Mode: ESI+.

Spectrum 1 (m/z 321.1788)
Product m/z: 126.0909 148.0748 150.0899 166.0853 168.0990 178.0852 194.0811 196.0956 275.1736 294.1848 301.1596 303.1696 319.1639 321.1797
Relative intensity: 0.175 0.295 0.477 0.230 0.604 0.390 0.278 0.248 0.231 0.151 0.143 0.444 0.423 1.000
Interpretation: Likely formula C17H24N2O4 ([M+H]+, ion C17H25N2O4+). Retention 222 s.
Peak assignments: 126.0909 C7H12NO+ loss of C10H13NO3 | 148.0748 C9H10NO+ loss of C8H15NO3 | 150.0899 C9H12NO+ loss of C8H13NO3 | 166.0853 C9H12NO2+ loss of C8H13NO2 | 178.0852 C10H12NO2+ loss of C7H13NO2 | 194.0811 C10H12NO3+ loss of C7H13NO | 196.0956 C10H14NO3+ loss of C7H11NO | 275.1736 C16H23N2O2+ loss of CH2O2 | 303.1696 C17H23N2O3+ loss of H2O | 321.1797 C17H25N2O4+ precursor

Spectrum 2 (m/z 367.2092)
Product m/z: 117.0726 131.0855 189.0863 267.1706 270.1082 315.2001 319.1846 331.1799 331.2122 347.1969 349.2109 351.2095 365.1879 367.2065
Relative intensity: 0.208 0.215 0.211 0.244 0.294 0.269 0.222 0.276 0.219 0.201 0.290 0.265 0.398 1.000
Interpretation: Ion formula probably C20H31O6+. This scan alone may not settle the call. Retention 222 s.

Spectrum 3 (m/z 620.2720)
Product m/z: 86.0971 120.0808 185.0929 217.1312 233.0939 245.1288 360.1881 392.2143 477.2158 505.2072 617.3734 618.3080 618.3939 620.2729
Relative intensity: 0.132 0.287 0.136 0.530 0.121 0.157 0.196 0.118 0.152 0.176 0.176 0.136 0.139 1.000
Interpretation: Likely formula C29H41N5O8S ([M+H]+, ion C29H42N5O8S+). Class: Polypeptides. This scan alone may not settle the call. Retention 223 s.
Peak assignments: 86.0971 C5H12N+ | 120.0808 C8H10N+ | 185.0929 C8H13N2O3+ | 217.1312 C13H17N2O+ | 620.2729 C29H42N5O8S+ precursor
Ranked candidates for C29H41N5O8S [M+H]+: CSCCC(NC(=O)C(N)CCC(=O)O)C(=O)N1CCCC1C(=O)NC(Cc1ccccc1)C(=O)N1CCCC1C(=O)O (in silico) (21%) | not listed (79%)

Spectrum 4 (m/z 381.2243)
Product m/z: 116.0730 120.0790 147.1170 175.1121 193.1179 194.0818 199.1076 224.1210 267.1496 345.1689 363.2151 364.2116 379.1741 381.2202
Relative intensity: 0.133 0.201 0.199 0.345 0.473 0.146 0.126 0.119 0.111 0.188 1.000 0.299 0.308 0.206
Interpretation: Neutral losses: H2O to 363.2151. Formula candidates: C22H29N4O2+, score 0.10. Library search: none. Retention 223 s.

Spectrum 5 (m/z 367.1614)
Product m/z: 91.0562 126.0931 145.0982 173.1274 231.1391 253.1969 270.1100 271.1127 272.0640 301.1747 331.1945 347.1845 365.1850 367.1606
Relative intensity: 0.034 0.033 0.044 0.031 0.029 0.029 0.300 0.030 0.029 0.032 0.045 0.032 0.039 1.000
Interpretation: Likely formula C19H24N2O4 ([M+Na]+, ion C19H24N2NaO4+). This scan alone may not settle the call. Retention 226 s.
Peak assignments: 231.1391 C15H19O2+ loss of C4H5N2NaO2 | 367.1606 C19H24N2NaO4+ precursor

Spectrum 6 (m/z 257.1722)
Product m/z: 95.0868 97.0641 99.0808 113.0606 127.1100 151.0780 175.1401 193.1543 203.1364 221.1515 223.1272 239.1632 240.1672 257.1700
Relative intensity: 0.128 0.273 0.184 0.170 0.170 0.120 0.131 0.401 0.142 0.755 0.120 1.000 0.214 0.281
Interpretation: Ion formula probably C14H25O4+. Retention 226 s.
Peak assignments: 95.0868 C7H11+ loss of C7H14O4 | 97.0641 C6H9O+ loss of C8H16O3 | 99.0808 C6H11O+ loss of C8H14O3 | 113.0606 C6H9O2+ loss of C8H16O2 | 127.1100 C8H15O+ loss of C6H10O3 | 221.1515 C14H21O2+ loss of 2 H2O | 239.1632 C14H23O3+ loss of H2O

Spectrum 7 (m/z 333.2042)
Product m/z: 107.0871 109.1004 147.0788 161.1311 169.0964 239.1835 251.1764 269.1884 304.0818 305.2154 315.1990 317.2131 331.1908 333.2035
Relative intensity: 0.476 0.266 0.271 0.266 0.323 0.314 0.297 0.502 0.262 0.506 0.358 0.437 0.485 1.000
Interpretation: Likely formula C20H28O4 ([M+H]+, ion C20H29O4+). Retention 227 s.

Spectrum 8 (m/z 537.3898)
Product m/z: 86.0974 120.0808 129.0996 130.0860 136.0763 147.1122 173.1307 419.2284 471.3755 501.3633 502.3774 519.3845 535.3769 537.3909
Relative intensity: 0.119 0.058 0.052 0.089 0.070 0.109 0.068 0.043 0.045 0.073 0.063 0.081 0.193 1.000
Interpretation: Likely formula C30H52N2O6 ([M+H]+, ion C30H53N2O6+). This scan alone may not settle the call. Retention 230 s.
Peak assignments: 86.0974 C5H12N+ | 120.0808 C8H10N+ | 130.0860 C6H12NO2+ | 136.0763 C8H10NO+ | 147.1122 C6H15N2O2+ | 173.1307 C13H17+ | 471.3755 C26H51N2O5+ loss of C4H2O | 501.3633 C30H49N2O4+ loss of 2 H2O | 537.3909 C30H53N2O6+ precursor
Ranked candidates for C30H52N2O6 [M+H]+: CC(CCC(=O)NC(CCCCN)C(=O)O)C1C(O)CC2C3C(O)CC4CC(O)CCC4(C)C3CCC21C (in silico) (4%) | Lys-bMCA, CC(CCC(=O)NC(CCCCN)C(=O)O)C1CCC2C3C(O)C(O)C4CC(O)CCC4(C)C3CCC12C (in silico) (4%) | Lys-CA, CC(CCC(=O)NC(CCCCN)C(=O)O)C1CCC2C3C(O)CC4CC(O)CCC4(C)C3CC(O)C12C (4%) | not listed (88%)

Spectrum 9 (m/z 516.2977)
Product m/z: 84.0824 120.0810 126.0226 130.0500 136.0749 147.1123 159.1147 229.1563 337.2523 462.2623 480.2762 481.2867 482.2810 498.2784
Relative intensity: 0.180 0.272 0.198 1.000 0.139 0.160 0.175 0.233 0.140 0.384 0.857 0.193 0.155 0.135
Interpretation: Ion formula probably C26H46NO7S+. Class: Steroids and steroid derivatives. Retention 232 s.
Peak assignments: 120.0810 C8H10N+ | 126.0226 C2H8NO3S+ | 130.0500 C5H8NO3+ | 136.0749 C8H10NO+ | 159.1147 C12H15+ | 229.1563 C16H21O+ | 462.2623 C26H40NO4S+ loss of 3 H2O | 480.2762 C26H42NO5S+ loss of 2 H2O

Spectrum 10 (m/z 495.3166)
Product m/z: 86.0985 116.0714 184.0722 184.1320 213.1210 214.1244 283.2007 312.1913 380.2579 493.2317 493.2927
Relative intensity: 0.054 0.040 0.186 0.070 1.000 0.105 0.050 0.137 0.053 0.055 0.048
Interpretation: Ion formula probably C25H43N4O6+. Retention 237 s.
Peak assignments: 116.0714 C5H10NO2+ | 184.1320 C10H18NO2+ | 213.1210 C10H17N2O3+ | 283.2007 C15H27N2O3+ | 312.1913 C15H26N3O4+ loss of C10H17NO2

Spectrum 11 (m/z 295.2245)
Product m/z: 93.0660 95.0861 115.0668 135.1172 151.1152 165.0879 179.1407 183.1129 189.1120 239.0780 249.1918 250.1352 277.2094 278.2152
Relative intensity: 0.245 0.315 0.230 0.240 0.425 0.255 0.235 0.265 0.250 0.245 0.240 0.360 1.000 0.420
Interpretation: Ion formula probably C18H31O3+. Much of the strong signal is not assigned to this ion. Retention 237 s.

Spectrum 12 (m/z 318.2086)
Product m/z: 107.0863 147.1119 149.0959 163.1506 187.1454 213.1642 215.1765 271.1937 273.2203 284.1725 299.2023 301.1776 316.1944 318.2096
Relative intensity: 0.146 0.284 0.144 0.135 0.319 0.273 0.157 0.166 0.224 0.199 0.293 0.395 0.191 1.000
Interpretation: Ion formula probably C16H32NO3S+. The call may need more than this one scan. Retention 241 s.

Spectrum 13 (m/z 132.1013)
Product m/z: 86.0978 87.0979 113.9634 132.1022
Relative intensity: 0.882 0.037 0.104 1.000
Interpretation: [M+H]+ of C6H13NO2; a weak lead is Leucine, CC(C)CC(N)C(=O)O or something close to it. Class: Carboxylic acids and derivatives. Retention 241 s.
Peak assignments: 86.0978 C5H12N+ loss of CH2O2 | 132.1022 C6H14NO2+ precursor
Ranked candidates for C6H13NO2 [M+H]+: Leucine, CC(C)CC(N)C(=O)O (61%) | Isoleucine, CCC(C)C(N)C(=O)O (7%) | not listed (32%)

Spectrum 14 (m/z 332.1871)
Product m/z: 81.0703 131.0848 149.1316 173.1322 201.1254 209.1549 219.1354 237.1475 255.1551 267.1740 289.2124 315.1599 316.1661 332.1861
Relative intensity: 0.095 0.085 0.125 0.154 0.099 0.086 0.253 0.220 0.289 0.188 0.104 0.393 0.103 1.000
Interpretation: Neutral losses: NH3 to 315.1599. Formula candidates: C16H30NO4S+, score 0.75; C19H26NO4+, score 0.19. If C16H30NO4S+: assigned ions: 315.1599 C16H27O4S+, 255.1551 C14H23O4+, 237.1475 C14H21O3+, 219.1354 C14H19O2+, 209.1549 C13H21O2+, 201.1254 C14H17O+, 173.1322 C13H17+, 149.1316 C11H17+, 131.0848 C10H11+, 81.0703 C6H9+. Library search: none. Retention 243 s.

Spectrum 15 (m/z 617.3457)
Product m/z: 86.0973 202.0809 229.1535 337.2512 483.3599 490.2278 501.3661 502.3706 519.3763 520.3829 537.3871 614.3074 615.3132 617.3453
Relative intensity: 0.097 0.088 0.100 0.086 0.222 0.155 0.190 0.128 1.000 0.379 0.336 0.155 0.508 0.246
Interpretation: Likely formula C30H52N2O9S ([M+H]+, ion C30H53N2O9S+). This scan alone may not settle the call. Retention 244 s.
Peak assignments: 86.0973 C5H12N+ | 229.1535 C11H21N2O3+ | 501.3661 C27H53N2O4S+ loss of C3O5 | 502.3706 C27H52NO7+ loss of C3HNO2S | 519.3763 C30H51N2O5+ loss of H2O4S | 537.3871 C30H53N2O6+ loss of SO3 | 617.3453 C30H53N2O9S+ precursor
Ranked candidates for C30H52N2O9S [M+H]+: CC(CCC(=O)NC(CCCCN)C(=O)O)C1CCC2C3C(O)CC4CC(OS(=O)(=O)O)CCC4(C)C3CC(O)C12C (in silico) (10%) | not listed (90%)

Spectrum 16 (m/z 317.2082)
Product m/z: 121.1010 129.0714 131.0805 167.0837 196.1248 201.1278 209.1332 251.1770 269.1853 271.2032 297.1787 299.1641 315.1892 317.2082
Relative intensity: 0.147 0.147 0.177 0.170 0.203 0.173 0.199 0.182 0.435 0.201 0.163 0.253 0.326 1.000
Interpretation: Likely formula C20H28O3 ([M+H]+, ion C20H29O3+). Retention 246 s.

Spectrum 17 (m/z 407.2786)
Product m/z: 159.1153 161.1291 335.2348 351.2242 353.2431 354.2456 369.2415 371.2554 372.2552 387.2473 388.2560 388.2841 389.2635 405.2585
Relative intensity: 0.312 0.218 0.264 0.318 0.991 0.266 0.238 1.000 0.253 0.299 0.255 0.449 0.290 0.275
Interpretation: The ion is C24H39O5+. Retention 248 s.

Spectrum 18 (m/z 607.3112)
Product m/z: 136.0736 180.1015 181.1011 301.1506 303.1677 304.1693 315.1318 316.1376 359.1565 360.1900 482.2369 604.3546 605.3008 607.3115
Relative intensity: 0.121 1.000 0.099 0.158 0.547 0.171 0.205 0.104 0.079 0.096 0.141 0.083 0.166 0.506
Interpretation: Ion formula probably C33H43N4O7+. This scan alone may not settle the call. Retention 249 s.
Peak assignments: 180.1015 C10H14NO2+ | 181.1011 C14H13+ | 316.1376 C14H22NO7+ | 482.2369 C30H32N3O3+ loss of C3H11NO4 | 607.3115 C33H43N4O7+ precursor

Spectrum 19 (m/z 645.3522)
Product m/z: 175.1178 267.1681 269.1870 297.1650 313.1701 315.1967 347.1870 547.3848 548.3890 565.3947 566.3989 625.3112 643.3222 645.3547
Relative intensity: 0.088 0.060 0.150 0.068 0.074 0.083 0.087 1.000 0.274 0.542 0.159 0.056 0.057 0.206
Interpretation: Likely formula C30H52N4O9S ([M+H]+, ion C30H53N4O9S+). Retention 249 s.
Peak assignments: 175.1178 C6H15N4O2+ | 547.3848 C30H51N4O5+ loss of H2O4S | 565.3947 C30H53N4O6+ loss of SO3 | 645.3547 C30H53N4O9S+ precursor
Ranked candidates for C30H52N4O9S [M+H]+: CC(CCC(=O)NC(CCCN=C(N)N)C(=O)O)C1CCC2C3C(O)CC4CC(OS(=O)(=O)O)CCC4(C)C3CC(O)C12C (in silico) (7%) | CC(CCC(=O)NC(CCCN=C(N)N)C(=O)O)C1CCC2C3C(OS(=O)(=O)O)CC4CC(O)CCC4(C)C3CC(O)C12C (in silico) (4%) | not listed (89%)

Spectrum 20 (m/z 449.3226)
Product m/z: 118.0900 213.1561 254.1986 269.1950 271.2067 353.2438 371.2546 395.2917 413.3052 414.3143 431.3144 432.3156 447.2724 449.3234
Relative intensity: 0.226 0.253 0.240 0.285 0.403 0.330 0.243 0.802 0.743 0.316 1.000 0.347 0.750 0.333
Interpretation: Ion formula probably C27H45O5+. Retention 251 s.

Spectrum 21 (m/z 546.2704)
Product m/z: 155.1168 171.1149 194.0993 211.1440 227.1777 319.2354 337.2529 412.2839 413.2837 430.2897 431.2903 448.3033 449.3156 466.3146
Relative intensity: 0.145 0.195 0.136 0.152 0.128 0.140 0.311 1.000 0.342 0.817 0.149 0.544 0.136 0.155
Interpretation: Ion formula probably C26H44NO9S+. Retention 256 s.
Peak assignments: 171.1149 C13H15+ | 227.1777 C17H23+ | 413.2837 C23H41O6+ loss of C3H3NO3S | 448.3033 C26H42NO5+ loss of H2O4S | 466.3146 C26H44NO6+ loss of SO3
Ranked candidates for C26H43NO9S [M+H]+: CC(CCC(=O)NCC(=O)O)C1CCC2C3C(OS(=O)(=O)O)CC4CC(O)CCC4(C)C3CC(O)C12C (15%) | CC(CCC(=O)NCC(=O)O)C1CCC2C3C(O)CC4CC(OS(=O)(=O)O)CCC4(C)C3CC(O)C12C (8%) | Cholane glycine derivative, CC(CCC(=O)NCC(=O)O)C1CCC2C3C(O)CC4CC(O)CCC4(C)C3CC(OS(=O)(=O)O)C12C (3%) | not listed (74%)

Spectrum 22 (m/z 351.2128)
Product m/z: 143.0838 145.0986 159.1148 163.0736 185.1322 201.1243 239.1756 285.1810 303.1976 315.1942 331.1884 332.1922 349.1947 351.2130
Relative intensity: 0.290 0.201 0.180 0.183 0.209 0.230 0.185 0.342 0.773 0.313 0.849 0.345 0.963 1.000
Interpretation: The ion is C20H31O5+. This scan alone may not settle the call. Retention 256 s.
Peak assignments: 143.0838 C11H11+ | 159.1148 C12H15+ loss of C8H16O5 | 163.0736 C10H11O2+ loss of C10H20O3 | 185.1322 C14H17+ loss of C6H14O5 | 201.1243 C14H17O+ loss of C6H14O4 | 239.1756 C18H23+ loss of C2H8O5 | 285.1810 C19H25O2+ loss of CH6O3 | 303.1976 C19H27O3+ loss of CH4O2 | 315.1942 C20H27O3+ loss of 2 H2O | 351.2130 C20H31O5+ precursor

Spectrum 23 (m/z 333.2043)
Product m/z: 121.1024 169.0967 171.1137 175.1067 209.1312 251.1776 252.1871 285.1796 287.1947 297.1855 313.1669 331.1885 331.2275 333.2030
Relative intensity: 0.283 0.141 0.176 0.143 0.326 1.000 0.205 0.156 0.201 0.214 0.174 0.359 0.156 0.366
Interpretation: Likely formula C20H28O4 ([M+H]+, ion C20H29O4+). Retention 257 s.

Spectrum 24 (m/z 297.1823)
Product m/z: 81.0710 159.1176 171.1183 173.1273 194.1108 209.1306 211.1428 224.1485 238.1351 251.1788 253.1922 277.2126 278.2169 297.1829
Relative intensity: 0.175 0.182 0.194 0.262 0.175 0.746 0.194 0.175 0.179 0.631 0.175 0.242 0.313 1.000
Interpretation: Ion formula probably C20H25O2+. Much of the strong signal is not assigned to this ion. Retention 258 s.

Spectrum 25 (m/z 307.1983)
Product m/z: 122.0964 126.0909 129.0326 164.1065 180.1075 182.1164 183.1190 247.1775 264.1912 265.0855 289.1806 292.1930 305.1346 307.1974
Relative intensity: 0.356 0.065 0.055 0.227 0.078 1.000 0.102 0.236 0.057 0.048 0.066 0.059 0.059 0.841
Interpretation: Likely formula C17H26N2O3 ([M+H]+, ion C17H27N2O3+). Retention 259 s.
Peak assignments: 122.0964 C8H12N+ loss of C9H15NO3 | 126.0909 C7H12NO+ loss of C10H15NO2 | 129.0326 C9H5O+ loss of C8H22N2O2 | 164.1065 C10H14NO+ loss of C7H13NO2 | 182.1164 C10H16NO2+ loss of C7H11NO | 247.1775 C15H23N2O+ loss of C2H4O2 | 307.1974 C17H27N2O3+ precursor

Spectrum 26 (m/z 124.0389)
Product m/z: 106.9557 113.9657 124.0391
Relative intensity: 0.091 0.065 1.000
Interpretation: The ion is C6H6NO2+. This scan alone may not settle the call. Retention 260 s.

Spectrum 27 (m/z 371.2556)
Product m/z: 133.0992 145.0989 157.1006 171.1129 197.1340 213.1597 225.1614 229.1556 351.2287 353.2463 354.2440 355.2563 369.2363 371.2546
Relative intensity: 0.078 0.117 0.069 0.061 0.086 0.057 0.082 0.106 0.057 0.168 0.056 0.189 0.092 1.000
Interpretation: The ion is C24H35O3+. Retention 260 s.

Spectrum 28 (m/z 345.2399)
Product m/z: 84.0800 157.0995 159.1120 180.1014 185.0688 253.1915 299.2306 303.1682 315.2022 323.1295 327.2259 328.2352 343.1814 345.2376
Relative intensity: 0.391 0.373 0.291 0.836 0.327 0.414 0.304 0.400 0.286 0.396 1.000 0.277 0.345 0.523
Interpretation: Low-mass fragments fit 84.0800 C5H10N+. Often a marker: 84.0800 (lysine or pipecolate immonium); isomers are possible. Formula candidates: C17H33N2O5+, score 0.50. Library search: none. Retention 260 s.

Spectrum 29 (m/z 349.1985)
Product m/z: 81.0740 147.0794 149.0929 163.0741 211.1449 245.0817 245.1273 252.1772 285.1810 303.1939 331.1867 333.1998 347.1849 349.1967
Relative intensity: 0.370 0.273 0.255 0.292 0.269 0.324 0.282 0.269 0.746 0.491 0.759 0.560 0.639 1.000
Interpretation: The ion is C20H29O5+. Retention 261 s.

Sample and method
Organism or sample type: Mus musculus
Mass spectrometer: maXis
Strain: FVB
Time: 5 months
Method: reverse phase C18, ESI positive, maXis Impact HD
Material: feces
Treatment: high-fat diet
Health: FVB, NASH driven HCC, no IgA
Extract: ethanol-water (9:1)
Genotype: Iga knockout
Antibiotics: none
Dataset: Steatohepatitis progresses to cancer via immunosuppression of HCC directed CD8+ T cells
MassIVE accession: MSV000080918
